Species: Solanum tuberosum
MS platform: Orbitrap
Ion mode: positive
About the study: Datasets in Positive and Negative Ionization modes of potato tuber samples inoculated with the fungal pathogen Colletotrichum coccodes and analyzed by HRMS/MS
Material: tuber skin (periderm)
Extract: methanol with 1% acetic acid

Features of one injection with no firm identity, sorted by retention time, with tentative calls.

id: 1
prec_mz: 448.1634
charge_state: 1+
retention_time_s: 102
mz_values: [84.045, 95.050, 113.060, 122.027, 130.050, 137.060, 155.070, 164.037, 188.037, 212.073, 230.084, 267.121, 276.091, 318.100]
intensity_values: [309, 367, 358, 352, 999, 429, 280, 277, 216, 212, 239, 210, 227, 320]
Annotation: Ion formula probably C19H30NO9S+. Likely class: Carboxylic acids and derivatives.
Annotated peaks: 84.045 = C4H6NO+ | 95.050 = C6H7O+ | 113.060 = C6H9O2+ | 122.027 = C3H8NO2S+ | 130.050 = C5H8NO3+ | 137.060 = C8H9O2+ | 155.070 = C8H11O3+ | 164.037 = C5H10NO3S+ | 188.037 = C7H10NO3S+ | 212.073 = C10H14NO2S+ | 230.084 = C10H16NO3S+ | 267.121 = C18H19S+ | 276.091 = C11H18NO5S+

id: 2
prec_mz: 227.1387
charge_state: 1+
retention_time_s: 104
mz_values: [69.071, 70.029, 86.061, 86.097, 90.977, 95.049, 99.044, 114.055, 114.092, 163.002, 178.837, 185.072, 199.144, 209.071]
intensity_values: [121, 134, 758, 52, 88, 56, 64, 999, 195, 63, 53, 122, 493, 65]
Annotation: C11H19N2O3+; most likely C11H18N2O3 as [M+H]+. No structure assigned. Likely class: Carboxylic acids and derivatives.
Structure candidates for C11H18N2O3 [M+H]+, most likely first: cyclo(L-Leu-L-4-Hyp), CC(C)CC1NC(=O)C2CC(O)CN2C1=O: 11% | cyclo(2-Hydroxy-Pro-Leu), CC(C)CC1NC(=O)C2(O)CCCN2C1=O: 7% | CCC(C)C1NC(=O)C2CC(O)CN2C1=O: 5% | something else: 77%
Annotated peaks: 69.071 = C5H9+ | 70.029 = C3H4NO+ | 86.061 = C4H8NO+ | 86.097 = C5H12N+ | 95.049 = C6H7O+ | 99.044 = C5H7O2+ | 114.055 = C5H8NO2+ | 114.092 = C6H12NO+ | 199.144 = C10H19N2O2+ loss of CO

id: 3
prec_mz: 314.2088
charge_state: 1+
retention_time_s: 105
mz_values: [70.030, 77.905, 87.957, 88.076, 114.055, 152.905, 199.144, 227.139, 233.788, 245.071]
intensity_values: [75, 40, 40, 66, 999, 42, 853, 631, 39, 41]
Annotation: Ion formula probably C15H28N3O4+.
Structure candidates for C15H27N3O4 [M+H]+, most likely first: CC(=O)C(C)NC(=O)C(CC(C)C)NC(=O)N1CCOCC1: 30% | something else: 70%
Annotated peaks: 70.030 = C3H4NO+ | 88.076 = C4H10NO+ | 114.055 = C5H8NO2+ | 199.144 = C10H19N2O2+ | 227.139 = C11H19N2O3+ loss of C4H9NO

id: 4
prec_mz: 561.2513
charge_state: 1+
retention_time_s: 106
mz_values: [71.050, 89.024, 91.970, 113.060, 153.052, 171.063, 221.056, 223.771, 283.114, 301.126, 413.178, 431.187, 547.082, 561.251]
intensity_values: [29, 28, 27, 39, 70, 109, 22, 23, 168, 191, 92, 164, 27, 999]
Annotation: C24H42NaO13+; most likely C24H42O13 as [M+Na]+. No structure assigned.
Structure candidates for C24H42O13 [M+Na]+, most likely first: CC1OC(OC2C(O)CC(OC3C(O)CC(OC4C(O)CC(O)OC4C)OC3C)OC2C)CC(O)C1O (in silico): 8% | CC(O)CC(O)CC(=O)OC(CC(=O)OC(C)CC(O)CC(=O)OC(C)CC(O)CC(=O)O)CC(C)O: 5% | CC1OC(OC2CC(OC3CC(OC4CC(O)OC(C)C4O)OC(C)C3O)OC(C)C2O)CC(O)C1O (in silico): 5% | CC1OC(OC2C(O)CC(OC3C(O)CC(OC4CC(O)OC(C)C4O)OC3C)OC2C)CC(O)C1O (in silico): 3% | something else: 79%
Annotated peaks: 71.050 = C4H7O+ | 89.024 = C3H5O3+ | 113.060 = C6H9O2+ | 153.052 = C6H10NaO3+ | 171.063 = C6H12NaO4+ | 283.114 = C21H15O+ | 301.126 = C12H22NaO7+ | 413.178 = C18H30NaO9+ | 561.251 = C24H42NaO13+ precursor

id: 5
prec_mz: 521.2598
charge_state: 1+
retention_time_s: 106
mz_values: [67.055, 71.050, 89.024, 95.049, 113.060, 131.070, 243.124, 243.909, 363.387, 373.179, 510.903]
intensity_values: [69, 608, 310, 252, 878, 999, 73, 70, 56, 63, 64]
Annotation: Ion formula probably C24H41O12+.
Structure candidates for C24H40O12 [M+H]+, most likely first: COC1CC(OC2C(C)OC(OC3C(C)OC(O)CC3OC)CC2OC(C)=O)OC(C)C1OC(C)=O: 17% | O=C1CCOCCCOCCC(=O)OCCCOC(=O)CCOCCCOCCC(=O)OCCCO1: 7% | O=C1CCOCCC(=O)OCCCOCCCOC(=O)CCOCCC(=O)OCCCOCCCO1: 4% | something else: 72%
Annotated peaks: 67.055 = C5H7+ | 71.050 = C4H7O+ | 89.024 = C3H5O3+ | 95.049 = C6H7O+ | 113.060 = C6H9O2+ | 131.070 = C6H11O3+ | 243.124 = C12H19O5+

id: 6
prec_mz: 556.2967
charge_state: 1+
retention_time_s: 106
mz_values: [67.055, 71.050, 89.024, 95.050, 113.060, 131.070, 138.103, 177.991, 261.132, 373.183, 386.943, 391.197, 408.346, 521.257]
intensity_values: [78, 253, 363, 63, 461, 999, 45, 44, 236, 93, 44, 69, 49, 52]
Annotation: C24H46NO13+; most likely C24H42O13 as [M+NH4]+. No structure assigned.
Annotated peaks: 67.055 = C5H7+ | 71.050 = C4H7O+ | 89.024 = C3H5O3+ | 95.050 = C6H7O+ | 113.060 = C6H9O2+ | 131.070 = C6H11O3+ | 391.197 = C18H31O9+

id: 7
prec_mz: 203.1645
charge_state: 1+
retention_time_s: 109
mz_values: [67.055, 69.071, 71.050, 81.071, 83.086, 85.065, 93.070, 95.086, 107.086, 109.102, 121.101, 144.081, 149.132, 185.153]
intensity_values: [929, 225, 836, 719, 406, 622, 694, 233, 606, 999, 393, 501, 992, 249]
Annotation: Neutral losses: 3 H2O to 149.132. Fragments with one fitting formula: 85.065 C5H9O+, 83.086 C6H11+, 71.050 C4H7O+, 69.071 C5H9+.

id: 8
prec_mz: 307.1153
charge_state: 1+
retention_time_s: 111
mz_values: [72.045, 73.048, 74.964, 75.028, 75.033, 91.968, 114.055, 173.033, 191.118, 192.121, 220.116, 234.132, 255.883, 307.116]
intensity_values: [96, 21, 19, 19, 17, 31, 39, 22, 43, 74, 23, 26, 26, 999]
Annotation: The ion is C14H20NaO6+. This ion alone may not settle the call.

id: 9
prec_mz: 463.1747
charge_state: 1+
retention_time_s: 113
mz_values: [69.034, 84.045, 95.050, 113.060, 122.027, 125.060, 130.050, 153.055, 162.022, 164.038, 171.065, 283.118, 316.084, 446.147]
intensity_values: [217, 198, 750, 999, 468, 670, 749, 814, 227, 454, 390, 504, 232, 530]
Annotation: Tentative formulas, best first: C19H31N2O9S+ (score 0.47, explains 100%). Fragments with one fitting formula: 130.050 C5H8NO3+, 84.045 C4H6NO+, 69.034 C4H5O+.

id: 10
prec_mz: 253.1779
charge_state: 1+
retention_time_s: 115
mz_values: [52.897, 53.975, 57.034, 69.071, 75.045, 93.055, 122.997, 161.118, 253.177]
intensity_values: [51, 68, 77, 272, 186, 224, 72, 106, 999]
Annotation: Fragments with one fitting formula: 93.055 C3H9O3+, 75.045 C3H7O2+, 69.071 C5H9+, 57.034 C3H5O+.

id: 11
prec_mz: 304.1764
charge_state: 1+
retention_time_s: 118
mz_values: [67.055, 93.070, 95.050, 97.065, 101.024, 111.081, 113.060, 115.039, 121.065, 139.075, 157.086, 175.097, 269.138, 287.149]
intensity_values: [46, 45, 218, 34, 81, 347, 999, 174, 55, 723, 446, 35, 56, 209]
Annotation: Ion formula probably C14H26NO6+.
Annotated peaks: 67.055 = C5H7+ | 93.070 = C7H9+ | 95.050 = C6H7O+ | 101.024 = C4H5O3+ | 111.081 = C7H11O+ | 113.060 = C6H9O2+ | 115.039 = C5H7O3+ | 121.065 = C8H9O+ | 139.075 = C8H11O2+ | 157.086 = C8H13O3+ | 269.138 = C14H21O5+ loss of H2O + NH3 | 287.149 = C14H23O6+ loss of NH3

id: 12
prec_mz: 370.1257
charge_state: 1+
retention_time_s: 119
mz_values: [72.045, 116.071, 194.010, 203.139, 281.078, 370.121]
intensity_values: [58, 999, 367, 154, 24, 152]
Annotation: Tentative formulas, best first: C15H20N3O8+ (score 0.19, explains 96%). Fragments with one fitting formula: 116.071 C5H10NO2+, 72.045 C3H6NO+.

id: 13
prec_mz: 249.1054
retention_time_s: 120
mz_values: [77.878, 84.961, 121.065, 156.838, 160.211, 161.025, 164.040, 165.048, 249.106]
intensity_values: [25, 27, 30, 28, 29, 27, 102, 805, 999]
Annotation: C13H17N2OS+; most likely C13H16N2OS as [M+H]+. No structure assigned.
Annotated peaks: 164.040 = C8H8N2S+• | 165.048 = C8H9N2S+ loss of C5H8O | 249.106 = C13H17N2OS+ precursor

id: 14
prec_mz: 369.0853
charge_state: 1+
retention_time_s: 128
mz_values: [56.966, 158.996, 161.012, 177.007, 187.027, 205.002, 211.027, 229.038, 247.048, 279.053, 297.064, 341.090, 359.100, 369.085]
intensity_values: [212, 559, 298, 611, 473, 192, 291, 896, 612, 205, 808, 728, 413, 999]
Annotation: Tentative formulas, best first: C16H18ClN2O6+ (score 0.23, explains 84%).

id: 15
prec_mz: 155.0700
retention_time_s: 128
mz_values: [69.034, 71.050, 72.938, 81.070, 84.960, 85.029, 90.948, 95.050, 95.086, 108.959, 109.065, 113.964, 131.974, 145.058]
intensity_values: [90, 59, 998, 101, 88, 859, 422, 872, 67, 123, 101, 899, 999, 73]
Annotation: The ion is C8H11O3+. Much of the strong signal is not assigned to this ion.
